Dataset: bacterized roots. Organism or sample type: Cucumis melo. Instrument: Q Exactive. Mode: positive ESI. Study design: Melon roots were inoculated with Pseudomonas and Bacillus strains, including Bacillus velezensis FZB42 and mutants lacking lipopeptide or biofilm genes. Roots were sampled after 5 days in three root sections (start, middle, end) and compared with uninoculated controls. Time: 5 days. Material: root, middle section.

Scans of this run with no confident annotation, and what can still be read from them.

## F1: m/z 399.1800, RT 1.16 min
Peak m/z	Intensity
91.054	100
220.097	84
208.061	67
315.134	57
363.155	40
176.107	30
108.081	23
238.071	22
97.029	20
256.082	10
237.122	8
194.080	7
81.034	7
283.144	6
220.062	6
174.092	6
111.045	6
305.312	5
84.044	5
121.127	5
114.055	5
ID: Fragments with one fitting formula: 108.081 C7H10N+, 97.029 C5H5O2+, 91.054 C7H7+. Possible markers: 91.054 (benzyl or tropylium).

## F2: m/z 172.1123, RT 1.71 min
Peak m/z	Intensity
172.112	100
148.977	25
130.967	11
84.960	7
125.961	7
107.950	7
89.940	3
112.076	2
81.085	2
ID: Reads as inorganic or metal-containing ion. (p = 0.80)

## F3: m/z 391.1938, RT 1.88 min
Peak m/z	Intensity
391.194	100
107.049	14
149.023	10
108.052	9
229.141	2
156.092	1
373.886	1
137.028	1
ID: Neutral losses: C6H10O5 to 229.141. Fragments with one fitting formula: 107.049 C7H7O+.

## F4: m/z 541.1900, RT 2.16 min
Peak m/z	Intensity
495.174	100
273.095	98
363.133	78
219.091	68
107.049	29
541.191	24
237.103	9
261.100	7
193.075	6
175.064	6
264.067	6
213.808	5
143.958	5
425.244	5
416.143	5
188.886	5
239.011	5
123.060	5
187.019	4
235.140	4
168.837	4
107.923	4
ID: Composition C23H34NaO13+; not identified further. A better scan would help confirm this. Much of the strong signal is not assigned to this ion.

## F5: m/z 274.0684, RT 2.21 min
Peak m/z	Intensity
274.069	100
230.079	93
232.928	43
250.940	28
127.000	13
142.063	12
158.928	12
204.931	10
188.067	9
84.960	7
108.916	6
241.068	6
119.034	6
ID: Neutral losses: CO2 to 230.079. Tentatively n-carboxyacetyl-d-phenylalanine, O=C(O)CC(=O)NC(Cc1ccccc1)C(=O)O (C12H13NO5, [M+Na]+). Likely class: Carboxylic acids and derivatives. (p = 0.67).
Structure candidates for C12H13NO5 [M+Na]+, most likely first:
n-carboxyacetyl-d-phenylalanine, O=C(O)CC(=O)NC(Cc1ccccc1)C(=O)O: 67%
not listed: 33%

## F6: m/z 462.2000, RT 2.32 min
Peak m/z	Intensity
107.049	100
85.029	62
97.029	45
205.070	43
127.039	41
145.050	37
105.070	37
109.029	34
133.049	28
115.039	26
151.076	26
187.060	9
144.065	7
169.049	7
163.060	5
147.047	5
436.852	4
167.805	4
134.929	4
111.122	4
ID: Fragments with one fitting formula: 107.049 C7H7O+, 97.029 C5H5O2+, 85.029 C4H5O2+.

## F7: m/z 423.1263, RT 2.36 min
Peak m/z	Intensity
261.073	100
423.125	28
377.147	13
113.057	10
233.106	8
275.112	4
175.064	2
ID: Neutral losses: C6H10O5 to 261.073. C18H24NaO10+; most likely C18H24O10 as [M+Na]+. No structure assigned. Another ion of the same compound would help confirm this. (p = 0.73)

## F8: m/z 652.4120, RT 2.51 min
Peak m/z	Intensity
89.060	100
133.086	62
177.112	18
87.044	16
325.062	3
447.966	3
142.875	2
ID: [M+NH4]+ of C28H58O15, probably HO-PEG14-OH, OCCOCCOCCOCCOCCOCCOCCOCCOCCOCCOCCOCCOCCOCCO. Likely class: Organooxygen compounds. (p = 0.86).
Structure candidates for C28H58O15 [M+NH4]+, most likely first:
HO-PEG14-OH, OCCOCCOCCOCCOCCOCCOCCOCCOCCOCCOCCOCCOCCOCCO: 86%
not listed: 14%

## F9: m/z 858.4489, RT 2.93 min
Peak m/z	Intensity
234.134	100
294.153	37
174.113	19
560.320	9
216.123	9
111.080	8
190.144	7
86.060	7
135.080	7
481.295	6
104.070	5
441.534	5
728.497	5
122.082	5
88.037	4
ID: Composition C42H68NO17+; not identified further. A better scan would help confirm this. (p = 0.90)

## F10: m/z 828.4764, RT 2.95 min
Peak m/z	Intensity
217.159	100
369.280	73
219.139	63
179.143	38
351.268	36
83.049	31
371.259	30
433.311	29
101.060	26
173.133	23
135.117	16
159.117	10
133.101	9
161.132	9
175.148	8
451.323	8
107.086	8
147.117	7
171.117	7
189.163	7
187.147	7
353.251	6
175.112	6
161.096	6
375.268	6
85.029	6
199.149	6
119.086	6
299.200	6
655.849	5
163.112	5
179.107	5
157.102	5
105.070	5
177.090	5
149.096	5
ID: Fragments with one fitting formula: 173.133 C13H17+, 101.060 C5H9O2+, 83.049 C5H7O+.

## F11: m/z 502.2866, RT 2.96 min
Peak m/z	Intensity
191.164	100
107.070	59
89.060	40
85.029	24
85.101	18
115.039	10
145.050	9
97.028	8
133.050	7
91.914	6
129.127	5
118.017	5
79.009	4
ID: C21H44NO12+; most likely C21H40O12 as [M+NH4]+. No structure assigned. Likely class: Organooxygen compounds. (p = 0.72)

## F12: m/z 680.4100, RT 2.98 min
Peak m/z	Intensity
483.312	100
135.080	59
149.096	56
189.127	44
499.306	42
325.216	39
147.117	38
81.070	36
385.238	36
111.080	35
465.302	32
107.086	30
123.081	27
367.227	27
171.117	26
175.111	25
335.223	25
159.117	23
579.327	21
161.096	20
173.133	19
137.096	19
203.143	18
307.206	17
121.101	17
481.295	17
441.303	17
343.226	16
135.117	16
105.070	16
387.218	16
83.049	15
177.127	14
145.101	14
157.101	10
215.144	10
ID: Fragments with one fitting formula: 149.096 C10H13O+, 147.117 C11H15+, 81.070 C6H9+.

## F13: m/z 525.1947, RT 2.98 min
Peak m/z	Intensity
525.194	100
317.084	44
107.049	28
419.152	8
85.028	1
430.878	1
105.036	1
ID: C23H34NaO12+; most likely C23H34O12 as [M+Na]+. No structure assigned. (p = 0.73)

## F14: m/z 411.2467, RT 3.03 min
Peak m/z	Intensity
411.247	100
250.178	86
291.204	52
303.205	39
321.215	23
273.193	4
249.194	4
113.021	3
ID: Tentative composition C19H36N2NaO6+. (p = 0.67)

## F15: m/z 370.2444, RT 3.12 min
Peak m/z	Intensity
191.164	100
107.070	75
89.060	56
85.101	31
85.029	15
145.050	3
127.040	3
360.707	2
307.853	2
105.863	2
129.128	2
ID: Fragments with one fitting formula: 107.070 C4H11O3+, 89.060 C4H9O2+, 85.101 C6H13+. Possible markers: 89.060 (polyethylene glycol unit). Tentative formulas, best first: C16H36NO8+ (83% of fragment height). Top candidate: [M+NH4]+ of C16H32O8.

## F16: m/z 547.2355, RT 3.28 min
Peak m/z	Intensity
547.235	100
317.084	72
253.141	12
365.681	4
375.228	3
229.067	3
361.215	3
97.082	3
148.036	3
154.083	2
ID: C23H40NaO13+; most likely C23H40O13 as [M+Na]+. No structure assigned. Another ion of the same compound would help confirm this. (p = 0.76)
